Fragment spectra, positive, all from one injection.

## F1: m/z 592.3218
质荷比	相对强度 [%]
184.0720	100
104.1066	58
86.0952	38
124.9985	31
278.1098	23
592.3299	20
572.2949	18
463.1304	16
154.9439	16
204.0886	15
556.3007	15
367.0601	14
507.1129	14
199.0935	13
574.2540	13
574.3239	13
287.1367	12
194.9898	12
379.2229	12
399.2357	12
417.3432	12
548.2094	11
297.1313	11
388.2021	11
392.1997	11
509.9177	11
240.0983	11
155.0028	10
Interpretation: Ion formula probably C28H51NO10P+. This scan alone may not settle the call. It comes off at 319 s.

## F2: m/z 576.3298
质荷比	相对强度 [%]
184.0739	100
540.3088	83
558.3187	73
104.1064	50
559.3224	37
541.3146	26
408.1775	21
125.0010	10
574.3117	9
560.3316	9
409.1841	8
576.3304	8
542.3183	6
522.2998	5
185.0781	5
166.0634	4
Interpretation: Likely the lipid LPC 20:4;O2 (C28H50NO9P, [M+H]+). Confidence 0.71. It comes off at 320 s.
Annotated peaks: 104.1064 C5H14NO+; 166.0634 C5H13NO3P+; 184.0739 C5H15NO4P+; 408.1775 C17H31NO8P+; 522.2998 C28H45NO6P+; 540.3088 C28H47NO7P+; 558.3187 C28H49NO8P+; 576.3304 C28H51NO9P+ (precursor)

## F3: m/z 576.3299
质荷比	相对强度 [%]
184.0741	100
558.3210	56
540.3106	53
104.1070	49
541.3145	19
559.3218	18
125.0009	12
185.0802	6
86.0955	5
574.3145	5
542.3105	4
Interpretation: Likely the lipid LPC 20:4;O2 (C28H50NO9P, [M+H]+). Confidence 0.71. It comes off at 321 s.
Annotated peaks: 104.1070 C5H14NO+; 125.0009 C2H6O4P+; 184.0741 C5H15NO4P+; 540.3106 C28H47NO7P+; 558.3210 C28H49NO8P+

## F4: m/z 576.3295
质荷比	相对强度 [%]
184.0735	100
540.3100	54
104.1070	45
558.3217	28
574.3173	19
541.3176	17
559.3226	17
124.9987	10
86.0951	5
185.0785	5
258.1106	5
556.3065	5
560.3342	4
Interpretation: Likely the lipid LPC 20:4;O2 (C28H50NO9P, [M+H]+). Confidence 0.70. It comes off at 322 s.
Annotated peaks: 104.1070 C5H14NO+; 184.0735 C5H15NO4P+; 258.1106 C8H21NO6P+; 540.3100 C28H47NO7P+; 541.3176 C28H48NO7P+•; 558.3217 C28H49NO8P+

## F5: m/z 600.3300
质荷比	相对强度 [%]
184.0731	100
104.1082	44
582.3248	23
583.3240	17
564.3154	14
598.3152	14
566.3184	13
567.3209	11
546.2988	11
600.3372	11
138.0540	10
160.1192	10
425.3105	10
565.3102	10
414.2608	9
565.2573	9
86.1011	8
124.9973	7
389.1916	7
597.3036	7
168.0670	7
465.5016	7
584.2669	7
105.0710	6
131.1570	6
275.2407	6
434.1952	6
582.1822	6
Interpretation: The ion is C30H51NO9P+. It comes off at 324 s.

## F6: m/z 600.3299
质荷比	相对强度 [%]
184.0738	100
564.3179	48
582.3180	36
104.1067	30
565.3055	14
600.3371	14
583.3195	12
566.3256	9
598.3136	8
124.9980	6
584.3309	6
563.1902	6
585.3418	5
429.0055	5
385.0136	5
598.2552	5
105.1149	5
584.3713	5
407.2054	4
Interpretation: Likely the lipid LPC 22:6;O2 (C30H50NO9P, [M+H]+). Confidence 0.89. It comes off at 325 s.
Annotated peaks: 104.1067 C5H14NO+; 184.0738 C5H15NO4P+; 582.3180 C30H49NO8P+; 600.3371 C30H51NO9P+ (precursor)

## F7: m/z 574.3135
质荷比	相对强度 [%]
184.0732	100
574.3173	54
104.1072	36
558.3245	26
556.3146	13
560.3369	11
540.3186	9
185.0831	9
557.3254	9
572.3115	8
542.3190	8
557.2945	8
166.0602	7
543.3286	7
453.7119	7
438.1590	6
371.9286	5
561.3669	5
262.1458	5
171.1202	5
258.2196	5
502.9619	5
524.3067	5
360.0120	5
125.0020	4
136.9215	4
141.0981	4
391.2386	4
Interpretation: Candidate ion formulas, none certain: C28H49NO9P+ (score 0.12, explains 36%). Small ions: 104.1072 C5H14NO+. It comes off at 326 s.

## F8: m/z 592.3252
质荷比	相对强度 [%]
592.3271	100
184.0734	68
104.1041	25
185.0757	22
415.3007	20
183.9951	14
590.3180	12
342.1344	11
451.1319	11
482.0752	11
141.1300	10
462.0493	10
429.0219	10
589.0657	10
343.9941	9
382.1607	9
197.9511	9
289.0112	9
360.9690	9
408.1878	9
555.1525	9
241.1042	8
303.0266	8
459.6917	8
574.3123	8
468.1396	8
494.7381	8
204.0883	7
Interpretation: Ion formula probably C28H51NO10P+. It comes off at 327 s.

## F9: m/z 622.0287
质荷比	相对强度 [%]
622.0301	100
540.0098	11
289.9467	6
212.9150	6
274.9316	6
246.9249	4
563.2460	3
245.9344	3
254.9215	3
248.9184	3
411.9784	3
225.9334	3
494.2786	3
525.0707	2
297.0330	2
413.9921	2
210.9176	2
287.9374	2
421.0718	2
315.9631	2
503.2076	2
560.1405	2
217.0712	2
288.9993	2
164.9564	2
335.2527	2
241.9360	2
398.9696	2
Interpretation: No annotation. It comes off at 327 s.

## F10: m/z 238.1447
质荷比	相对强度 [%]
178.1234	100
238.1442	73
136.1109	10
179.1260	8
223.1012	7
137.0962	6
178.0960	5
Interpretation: Ion C13H20NO3+, likely [M+H]+ of C13H19NO3; structure open. This scan alone may not settle the call. Confidence 0.83. It comes off at 328 s.
Annotated peaks: 137.0962 C9H13O+; 178.1234 C11H16NO+; 238.1442 C13H20NO3+ (precursor)

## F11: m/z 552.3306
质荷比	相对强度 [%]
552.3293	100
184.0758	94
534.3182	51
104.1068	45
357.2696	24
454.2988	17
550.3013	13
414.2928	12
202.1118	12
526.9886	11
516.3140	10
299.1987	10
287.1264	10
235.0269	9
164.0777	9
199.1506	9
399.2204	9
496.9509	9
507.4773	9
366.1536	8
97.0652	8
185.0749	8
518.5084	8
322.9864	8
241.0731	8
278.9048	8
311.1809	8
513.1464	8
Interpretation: Ion formula probably C26H51NO9P+. Confidence 0.55. It comes off at 328 s.
Annotated peaks: 97.0652 C6H9O+; 104.1068 C5H14NO+; 184.0758 C12H10NO+; 287.1264 C10H24O7P+; 299.1987 C13H32O5P+; 534.3182 C26H49NO8P+; 552.3293 C26H51NO9P+ (precursor)

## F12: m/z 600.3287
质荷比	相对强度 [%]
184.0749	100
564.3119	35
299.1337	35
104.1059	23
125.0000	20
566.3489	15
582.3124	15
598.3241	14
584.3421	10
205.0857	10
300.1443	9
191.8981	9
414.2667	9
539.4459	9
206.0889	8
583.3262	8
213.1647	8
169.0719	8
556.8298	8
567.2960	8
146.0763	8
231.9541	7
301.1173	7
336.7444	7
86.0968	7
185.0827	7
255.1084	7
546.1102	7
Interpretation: The ion is C28H52NNaO9P+. This ion alone may not settle the call. It comes off at 328 s.

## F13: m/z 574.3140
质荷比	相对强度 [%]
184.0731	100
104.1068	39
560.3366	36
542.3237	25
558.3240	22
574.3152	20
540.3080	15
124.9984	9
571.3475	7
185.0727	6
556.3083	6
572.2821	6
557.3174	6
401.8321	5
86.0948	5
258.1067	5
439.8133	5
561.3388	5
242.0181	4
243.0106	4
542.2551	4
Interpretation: The ion is C28H49NO9P+. This scan alone may not settle the call. Confidence 0.93. It comes off at 328 s.
Annotated peaks: 104.1068 C5H14NO+; 184.0731 C5H15NO4P+; 574.3152 C28H49NO9P+ (precursor)
Chance of each structure for C28H50NO10P [M+H-H2O]+: 18% 2-(prostaglandin E2)-glycero-3-phosphocholine, CCCCCC(O)C=CC1C(O)CC(=O)C1CC=CCCCC(=O)OC(CO)COP(=O)([O-])OCC[N+](C)(C)C; 17% 2-(prostaglandin H2)-glycero-3-phosphocholine, CCCCCC(O)C=CC1C2CC(OO2)C1CC=CCCCC(=O)OC(CO)COP(=O)([O-])OCC[N+](C)(C)C; 65% other

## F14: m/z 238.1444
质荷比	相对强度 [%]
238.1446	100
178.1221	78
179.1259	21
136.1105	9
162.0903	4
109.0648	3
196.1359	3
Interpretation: Ion C13H20NO3+, likely [M+H]+ of C13H19NO3; structure open. This scan alone may not settle the call. Confidence 0.79. It comes off at 330 s.
Annotated peaks: 109.0648 C7H9O+; 178.1221 C11H16NO+; 238.1446 C13H20NO3+ (precursor)

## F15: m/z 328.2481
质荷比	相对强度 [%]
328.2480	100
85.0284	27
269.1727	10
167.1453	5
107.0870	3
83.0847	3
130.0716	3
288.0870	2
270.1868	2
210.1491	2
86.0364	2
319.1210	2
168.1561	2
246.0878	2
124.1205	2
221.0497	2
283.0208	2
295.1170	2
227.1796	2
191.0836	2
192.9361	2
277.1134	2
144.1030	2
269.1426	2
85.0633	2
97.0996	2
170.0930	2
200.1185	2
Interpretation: Ion formula probably C18H34NO4+. Likely class: Fatty Acyls. Confidence 0.83. It comes off at 330 s.
Annotated peaks: 83.0847 C6H11+; 85.0284 C4H5O2+; 144.1030 C7H14NO2+; 210.1491 C12H20NO2+; 227.1796 C17H23+; 328.2480 C18H34NO4+ (precursor)

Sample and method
Source: Homo sapiens
MS platform: maXis 4G
Preparation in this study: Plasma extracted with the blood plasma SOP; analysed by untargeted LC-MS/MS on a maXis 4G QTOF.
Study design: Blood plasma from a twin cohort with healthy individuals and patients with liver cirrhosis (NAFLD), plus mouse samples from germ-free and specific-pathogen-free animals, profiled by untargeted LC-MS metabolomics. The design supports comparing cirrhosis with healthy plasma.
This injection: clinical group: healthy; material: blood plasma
Title: Nobel twin study blood plasma
Keywords: blood, serum, twins, NAFLD, Cirrhosis
